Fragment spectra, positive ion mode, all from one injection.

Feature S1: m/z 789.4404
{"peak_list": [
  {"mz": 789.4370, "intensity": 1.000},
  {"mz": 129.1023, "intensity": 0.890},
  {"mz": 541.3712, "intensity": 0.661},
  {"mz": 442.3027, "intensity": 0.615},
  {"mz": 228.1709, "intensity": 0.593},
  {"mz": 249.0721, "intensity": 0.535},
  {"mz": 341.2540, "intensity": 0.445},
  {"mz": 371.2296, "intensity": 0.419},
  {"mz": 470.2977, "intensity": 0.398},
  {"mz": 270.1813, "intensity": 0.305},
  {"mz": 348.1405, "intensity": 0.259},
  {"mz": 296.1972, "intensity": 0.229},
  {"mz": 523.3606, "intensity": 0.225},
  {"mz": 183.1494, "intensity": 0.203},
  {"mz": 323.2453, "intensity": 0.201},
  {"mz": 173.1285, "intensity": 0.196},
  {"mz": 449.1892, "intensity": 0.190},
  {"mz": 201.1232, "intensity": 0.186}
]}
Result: Low-mass fragments fit 173.1285 C8H17N2O2+. Formula: undetermined. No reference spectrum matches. Retention time: 2.1 min.

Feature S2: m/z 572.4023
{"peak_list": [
  {"mz": 197.1286, "intensity": 1.000, "assignment": "C10H17N2O2+"},
  {"mz": 328.2234, "intensity": 0.789, "assignment": "C16H30N3O4+"},
  {"mz": 169.1337, "intensity": 0.567, "assignment": "C9H17N2O+"},
  {"mz": 129.1023, "intensity": 0.124},
  {"mz": 215.1393, "intensity": 0.112, "assignment": "C10H19N2O3+"},
  {"mz": 329.2269, "intensity": 0.090},
  {"mz": 231.1705, "intensity": 0.084, "assignment": "C11H23N2O3+"},
  {"mz": 198.1322, "intensity": 0.065},
  {"mz": 229.1550, "intensity": 0.064, "assignment": "C11H21N2O3+"},
  {"mz": 245.1863, "intensity": 0.053, "assignment": "C12H25N2O3+"},
  {"mz": 170.1369, "intensity": 0.039},
  {"mz": 116.0706, "intensity": 0.032},
  {"mz": 110.0714, "intensity": 0.028},
  {"mz": 211.1444, "intensity": 0.027},
  {"mz": 310.2126, "intensity": 0.022},
  {"mz": 417.1988, "intensity": 0.022},
  {"mz": 231.0978, "intensity": 0.021},
  {"mz": 183.1496, "intensity": 0.020}
]}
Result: Best ion formula, uncertain: C28H54N5O7+. Estimated probability 0.61. Retention time: 2.1 min.

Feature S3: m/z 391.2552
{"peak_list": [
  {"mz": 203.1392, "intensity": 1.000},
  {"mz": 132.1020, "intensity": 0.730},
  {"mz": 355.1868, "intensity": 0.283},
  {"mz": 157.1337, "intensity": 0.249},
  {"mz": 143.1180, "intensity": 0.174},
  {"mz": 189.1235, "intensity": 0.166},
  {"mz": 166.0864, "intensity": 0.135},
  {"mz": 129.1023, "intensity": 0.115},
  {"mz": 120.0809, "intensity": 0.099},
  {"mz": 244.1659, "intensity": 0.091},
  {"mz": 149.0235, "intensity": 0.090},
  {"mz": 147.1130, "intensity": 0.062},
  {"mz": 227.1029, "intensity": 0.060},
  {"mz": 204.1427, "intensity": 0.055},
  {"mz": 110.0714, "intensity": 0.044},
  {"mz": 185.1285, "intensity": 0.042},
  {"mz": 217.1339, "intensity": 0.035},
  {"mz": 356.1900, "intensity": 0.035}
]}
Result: Low-mass fragments fit 157.1337 C8H17N2O+, 147.1130 C6H15N2O2+, 143.1180 C7H15N2O+, 132.1020 C6H14NO2+, 120.0809 C8H10N+. Candidate ion formulas, none certain: C17H35N4O6+, score 0.42. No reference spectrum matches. Retention time: 0.6 min.

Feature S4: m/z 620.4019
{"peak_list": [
  {"mz": 211.1442, "intensity": 1.000, "assignment": "C11H19N2O2+"},
  {"mz": 183.1493, "intensity": 0.872, "assignment": "C10H19N2O+"},
  {"mz": 342.2390, "intensity": 0.619, "assignment": "C17H32N3O4+"},
  {"mz": 245.1863, "intensity": 0.110, "assignment": "C12H25N2O3+"},
  {"mz": 343.2424, "intensity": 0.075},
  {"mz": 212.1478, "intensity": 0.061},
  {"mz": 184.1527, "intensity": 0.060},
  {"mz": 229.1550, "intensity": 0.046, "assignment": "C11H21N2O3+"},
  {"mz": 129.1023, "intensity": 0.041},
  {"mz": 120.0808, "intensity": 0.025},
  {"mz": 324.2279, "intensity": 0.020}
]}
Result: Best ion formula, uncertain: C32H54N5O7+. Estimated probability 0.74. Retention time: 2.5 min.

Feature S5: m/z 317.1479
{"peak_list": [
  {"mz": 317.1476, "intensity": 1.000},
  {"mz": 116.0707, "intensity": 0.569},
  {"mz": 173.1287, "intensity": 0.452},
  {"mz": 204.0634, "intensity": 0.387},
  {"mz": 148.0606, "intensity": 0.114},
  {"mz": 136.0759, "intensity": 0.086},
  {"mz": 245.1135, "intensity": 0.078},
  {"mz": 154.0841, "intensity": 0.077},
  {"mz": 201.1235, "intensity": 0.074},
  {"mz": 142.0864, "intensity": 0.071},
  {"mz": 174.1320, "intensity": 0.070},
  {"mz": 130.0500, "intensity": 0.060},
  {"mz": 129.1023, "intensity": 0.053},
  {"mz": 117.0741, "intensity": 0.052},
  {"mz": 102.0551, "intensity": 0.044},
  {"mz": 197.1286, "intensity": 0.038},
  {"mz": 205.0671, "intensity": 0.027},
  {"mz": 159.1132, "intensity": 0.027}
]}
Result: Low-mass fragments fit 173.1287 C8H17N2O2+, 148.0606 C5H10NO4+, 142.0864 C7H12NO2+, 136.0759 C8H10NO+, 130.0500 C5H8NO3+, 116.0707 C5H10NO2+, 102.0551 C4H8NO2+. Possible markers: 136.0759 (tyrosine immonium). Formula: undetermined. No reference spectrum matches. Retention time: 1.7 min.

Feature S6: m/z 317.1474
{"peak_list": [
  {"mz": 317.1477, "intensity": 1.000, "assignment": "precursor"},
  {"mz": 158.0966, "intensity": 0.666, "assignment": "C11H12N+"},
  {"mz": 204.0634, "intensity": 0.470, "assignment": "C9H11NNaO3+"},
  {"mz": 203.1139, "intensity": 0.401},
  {"mz": 212.0920, "intensity": 0.319, "assignment": "C10H14NO4+"},
  {"mz": 166.0865, "intensity": 0.193, "assignment": "C9H12NO2+"},
  {"mz": 148.0605, "intensity": 0.186, "assignment": "C5H10NO4+"},
  {"mz": 116.0707, "intensity": 0.171, "assignment": "C5H10NO2+"},
  {"mz": 185.1079, "intensity": 0.156, "assignment": "C12H13N2+"},
  {"mz": 199.1805, "intensity": 0.148},
  {"mz": 173.1286, "intensity": 0.142, "assignment": "C8H17N2O2+"},
  {"mz": 299.1243, "intensity": 0.132},
  {"mz": 157.0974, "intensity": 0.115, "assignment": "C7H13N2O2+"},
  {"mz": 140.0344, "intensity": 0.115, "assignment": "C6H6NO3+"},
  {"mz": 301.1187, "intensity": 0.109},
  {"mz": 229.1548, "intensity": 0.106, "assignment": "C11H21N2O3+ (C4HNaO lost)"},
  {"mz": 185.0922, "intensity": 0.090, "assignment": "C8H13N2O3+"},
  {"mz": 213.0950, "intensity": 0.090}
]}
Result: Likely H-Tyr-Leu-OH, CC(C)CC(NC(=O)C(N)Cc1ccc(O)cc1)C(=O)O or a close isomer (C15H22N2O4, [M+Na]+). Class: Carboxylic acids and derivatives. Estimated probability 0.76. Retention time: 1.4 min.

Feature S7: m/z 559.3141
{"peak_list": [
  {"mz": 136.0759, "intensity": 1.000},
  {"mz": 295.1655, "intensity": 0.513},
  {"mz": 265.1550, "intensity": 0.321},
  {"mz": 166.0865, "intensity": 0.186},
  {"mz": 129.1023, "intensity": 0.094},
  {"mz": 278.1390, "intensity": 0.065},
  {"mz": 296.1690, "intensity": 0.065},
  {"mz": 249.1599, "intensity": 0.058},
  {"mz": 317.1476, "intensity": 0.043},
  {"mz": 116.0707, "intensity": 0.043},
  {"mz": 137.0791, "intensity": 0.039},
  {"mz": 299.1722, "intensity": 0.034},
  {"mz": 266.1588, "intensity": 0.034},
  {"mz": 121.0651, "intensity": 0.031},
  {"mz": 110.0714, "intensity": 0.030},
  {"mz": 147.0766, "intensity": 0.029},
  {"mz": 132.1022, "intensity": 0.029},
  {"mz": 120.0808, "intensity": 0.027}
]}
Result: Low-mass fragments fit 136.0759 C8H10NO+. Possible markers: 136.0759 (tyrosine immonium). Formula: undetermined. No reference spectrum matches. Retention time: 1.7 min.

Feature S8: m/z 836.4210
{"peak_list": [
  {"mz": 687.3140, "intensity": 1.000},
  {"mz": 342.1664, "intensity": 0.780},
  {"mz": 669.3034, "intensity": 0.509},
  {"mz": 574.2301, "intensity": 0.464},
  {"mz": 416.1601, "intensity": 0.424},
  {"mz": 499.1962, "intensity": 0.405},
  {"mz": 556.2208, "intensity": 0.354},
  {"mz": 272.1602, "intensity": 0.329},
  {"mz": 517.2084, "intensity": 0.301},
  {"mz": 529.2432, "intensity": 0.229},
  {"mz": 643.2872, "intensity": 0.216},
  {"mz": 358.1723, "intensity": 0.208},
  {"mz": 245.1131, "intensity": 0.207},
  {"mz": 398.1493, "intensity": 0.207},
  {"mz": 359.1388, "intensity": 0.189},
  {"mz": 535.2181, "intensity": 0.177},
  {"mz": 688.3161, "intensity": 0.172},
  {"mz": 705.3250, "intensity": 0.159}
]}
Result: Formula: undetermined. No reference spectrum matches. Retention time: 3.2 min.

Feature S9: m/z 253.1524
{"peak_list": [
  {"mz": 253.1525, "intensity": 1.000, "assignment": "precursor"},
  {"mz": 120.0809, "intensity": 0.226, "assignment": "C8H10N+"},
  {"mz": 140.0683, "intensity": 0.171, "assignment": "C5H11NNaO2+"},
  {"mz": 154.0840, "intensity": 0.127, "assignment": "C6H13NNaO2+ (C5H9NO lost)"},
  {"mz": 182.0814, "intensity": 0.095},
  {"mz": 136.0758, "intensity": 0.091, "assignment": "C8H10NO+"},
  {"mz": 211.1054, "intensity": 0.088, "assignment": "C8H16N2NaO3+ (C3H6 lost)"},
  {"mz": 195.1129, "intensity": 0.072},
  {"mz": 123.0916, "intensity": 0.054, "assignment": "C7H11N2+"},
  {"mz": 110.0713, "intensity": 0.042},
  {"mz": 165.0547, "intensity": 0.036},
  {"mz": 156.0770, "intensity": 0.034},
  {"mz": 213.0009, "intensity": 0.032},
  {"mz": 194.1290, "intensity": 0.031},
  {"mz": 212.1091, "intensity": 0.031},
  {"mz": 129.1022, "intensity": 0.025},
  {"mz": 229.9279, "intensity": 0.020},
  {"mz": 235.1191, "intensity": 0.017}
]}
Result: Best ion formula, uncertain: C11H22N2NaO3+. Class: Carboxylic acids and derivatives. Estimated probability 0.60. Retention time: 0.6 min.

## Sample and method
Organism or sample type: Paenibacillus sp. OK003
Acquired on: Q Exactive
Material: culture supernatant
Medium: R2A
Strain: Paenibacillus sp. OK003
Method: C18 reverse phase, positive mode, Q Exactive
Extract: methanol-water (1:1)
Title: Populus trees 153 microbial isolates
Keywords: Populus tree, Plant-microbiome
MassIVE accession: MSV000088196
